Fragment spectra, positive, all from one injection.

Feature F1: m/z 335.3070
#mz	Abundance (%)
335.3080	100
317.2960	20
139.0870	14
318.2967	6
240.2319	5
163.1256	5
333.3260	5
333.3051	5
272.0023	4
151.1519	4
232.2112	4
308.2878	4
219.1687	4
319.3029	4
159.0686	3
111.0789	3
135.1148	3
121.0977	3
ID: Neutral losses: H2O to 317.2960. Tentative formulas, best first: C21H39N2O+ (28% of fragment height). Top candidate: [M+H]+ of C21H38N2O. If C21H39N2O+: fragment formulas: 317.2960 C21H37N2+, 240.2319 C15H30NO+, 139.0870 C7H11N2O+. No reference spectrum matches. It comes off at 654 s.

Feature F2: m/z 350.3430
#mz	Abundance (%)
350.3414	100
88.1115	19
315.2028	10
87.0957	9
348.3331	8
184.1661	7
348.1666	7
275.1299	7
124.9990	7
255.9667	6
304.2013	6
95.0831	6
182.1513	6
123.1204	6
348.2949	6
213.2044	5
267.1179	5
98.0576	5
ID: Best ion formula, uncertain: C23H44NO+. It comes off at 653 s.

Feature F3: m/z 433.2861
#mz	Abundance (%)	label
433.2853	100	C28H37N2O2+ precursor
216.1389	28	C14H18NO+
231.1496	15	C14H19N2O+
151.0764	14
375.2057	12	C24H27N2O2+ (C4H10 lost)
377.2263	11
123.0442	9	C7H7O2+
389.3056	8
376.2136	8	C24H28N2O2+•
188.1043	8
418.2613	5	C27H34N2O2+•
417.2538	5	C27H33N2O2+ (CH4 lost)
431.3212	5
217.1450	5
332.1594	4
333.1634	4
416.2609	4
202.1262	3
ID: Ion C28H37N2O2+, likely [M+H]+ of C28H36N2O2; structure open. It comes off at 656 s.
Possible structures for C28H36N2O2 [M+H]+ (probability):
CCOc1ccc2c(c1)C(C)=CC(C)(C)N2c1cc(OCC)cc2c1NC(C)(C)C=C2C, p=44%
none of these, p=56%

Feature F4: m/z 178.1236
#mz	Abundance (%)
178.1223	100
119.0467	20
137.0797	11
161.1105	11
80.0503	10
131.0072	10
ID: Best ion formula, uncertain: C11H16NO+. A better scan would help confirm this. It comes off at 655 s.

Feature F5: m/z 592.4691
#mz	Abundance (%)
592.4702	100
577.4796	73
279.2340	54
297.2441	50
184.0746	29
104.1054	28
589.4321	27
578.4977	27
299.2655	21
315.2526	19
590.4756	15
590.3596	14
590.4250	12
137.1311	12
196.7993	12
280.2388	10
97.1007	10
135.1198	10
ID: Composition C32H67NO6P+; not identified further. A better scan would help confirm this. It comes off at 661 s.

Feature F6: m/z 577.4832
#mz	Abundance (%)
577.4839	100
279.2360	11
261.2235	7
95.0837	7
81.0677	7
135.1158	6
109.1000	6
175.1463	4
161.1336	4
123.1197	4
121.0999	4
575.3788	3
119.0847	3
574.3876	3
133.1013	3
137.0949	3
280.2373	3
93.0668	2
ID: Best ion formula, uncertain: C36H65O5+. A better scan would help confirm this. It comes off at 660 s.

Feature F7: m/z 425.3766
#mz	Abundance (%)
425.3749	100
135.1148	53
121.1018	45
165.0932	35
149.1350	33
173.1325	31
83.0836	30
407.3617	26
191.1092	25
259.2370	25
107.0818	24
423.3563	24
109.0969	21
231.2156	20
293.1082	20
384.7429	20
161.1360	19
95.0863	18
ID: By mass alone: 173.1325 C13H17+, 107.0818 C3H11N2O2+. Formula: undetermined. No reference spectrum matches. It comes off at 659 s.

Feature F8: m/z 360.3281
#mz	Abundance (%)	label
360.3268	100	C24H42NO+ precursor
105.0692	31	C8H9+
122.0953	25	C8H12N+
83.0851	11	C6H11+
123.1218	6
178.9734	6
261.1543	5
338.1928	5
297.2502	5
323.2734	4
175.9809	4
119.0859	4	C9H11+
124.0817	4
86.0572	4
232.1153	4
123.0943	3
264.2735	3
270.1381	3
ID: Ion C24H42NO+, likely [M+H]+ of C24H41NO; structure open. It comes off at 667 s.
Possible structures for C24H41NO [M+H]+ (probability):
C16 0 N-Acyl 2-phenylethylamine, CCCCCCCCCCCCCCCC(=O)NCCc1ccccc1, p=7%
none of these, p=93%

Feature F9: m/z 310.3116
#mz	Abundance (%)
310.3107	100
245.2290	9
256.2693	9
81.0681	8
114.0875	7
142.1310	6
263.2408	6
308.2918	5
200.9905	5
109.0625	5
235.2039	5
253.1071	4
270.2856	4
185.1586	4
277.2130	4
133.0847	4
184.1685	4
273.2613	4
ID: Best ion formula, uncertain: C20H40NO+. A better scan would help confirm this. It comes off at 654 s.

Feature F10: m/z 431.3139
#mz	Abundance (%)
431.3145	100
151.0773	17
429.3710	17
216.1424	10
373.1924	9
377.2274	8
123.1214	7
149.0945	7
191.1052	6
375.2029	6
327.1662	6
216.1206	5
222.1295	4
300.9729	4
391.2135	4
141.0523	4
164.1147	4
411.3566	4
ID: Formula: undetermined. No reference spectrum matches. It comes off at 653 s.

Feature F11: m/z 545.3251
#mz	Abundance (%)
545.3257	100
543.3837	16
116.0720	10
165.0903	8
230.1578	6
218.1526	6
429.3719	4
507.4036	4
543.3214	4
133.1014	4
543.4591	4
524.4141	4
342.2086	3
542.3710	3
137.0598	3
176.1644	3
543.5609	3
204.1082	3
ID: By mass alone: 137.0598 C8H9O2+, 133.1014 C10H13+. Formula: undetermined. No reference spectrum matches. It comes off at 666 s.

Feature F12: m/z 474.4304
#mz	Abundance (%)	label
474.4325	100	C31H56NO2+ precursor
457.4053	23	C31H53O2+ (NH3 lost)
458.4099	12	C31H54O2+•
177.0901	10	C11H13O2+
137.0607	8
163.0766	6
472.3782	6
177.0591	6
456.4210	4	C31H54NO+ (H2O lost)
123.0430	3	C7H7O2+
151.0776	3
184.0699	3
159.0811	2	C11H11O+
455.3505	2
415.3628	2
457.3115	2
147.0723	2
459.4168	2
ID: Best ion formula, uncertain: C31H56NO2+. A better scan would help confirm this. It comes off at 661 s.

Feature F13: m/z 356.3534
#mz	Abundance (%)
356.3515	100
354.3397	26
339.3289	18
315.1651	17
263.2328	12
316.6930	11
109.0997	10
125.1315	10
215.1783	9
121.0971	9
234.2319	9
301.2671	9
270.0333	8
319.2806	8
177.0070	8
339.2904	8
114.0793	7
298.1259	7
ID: Best ion formula, uncertain: C22H46NO2+. It comes off at 663 s.

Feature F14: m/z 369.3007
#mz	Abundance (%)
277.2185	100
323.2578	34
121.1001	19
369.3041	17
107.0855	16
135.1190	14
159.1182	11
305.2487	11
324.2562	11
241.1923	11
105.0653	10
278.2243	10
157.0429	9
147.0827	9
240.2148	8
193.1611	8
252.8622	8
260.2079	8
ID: Best ion formula, uncertain: C22H41O4+. Much of the strong signal is not assigned to this ion. It comes off at 666 s.

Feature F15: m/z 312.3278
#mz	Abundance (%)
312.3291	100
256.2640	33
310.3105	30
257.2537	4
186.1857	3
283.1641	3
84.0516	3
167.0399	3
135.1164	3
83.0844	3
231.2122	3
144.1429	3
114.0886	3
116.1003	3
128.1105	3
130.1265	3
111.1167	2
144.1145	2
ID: Neutral losses: C4H8 to 256.2640. Tentative formulas, best first: C20H42NO+ (43% of fragment height). Top candidate: [M+H]+ of C20H41NO. If C20H42NO+: peaks explained: 256.2640 C16H34NO+, 186.1857 C11H24NO+, 135.1164 C10H15+, 111.1167 C8H15+, 83.0844 C6H11+. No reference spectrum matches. It comes off at 656 s.

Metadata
Source: Mus musculus
MS platform: maXis
Preparation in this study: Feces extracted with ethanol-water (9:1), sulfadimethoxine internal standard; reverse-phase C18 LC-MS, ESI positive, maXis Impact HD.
Sample metadata: health: no IgA; antibiotics: none; extract: ethanol-water (9:1); method: reverse phase C18, ESI positive, maXis Impact HD; material: feces; time: 6 months; treatment: normal chow diet; strain: C57Bl/6; genotype: Iga knockout
Title: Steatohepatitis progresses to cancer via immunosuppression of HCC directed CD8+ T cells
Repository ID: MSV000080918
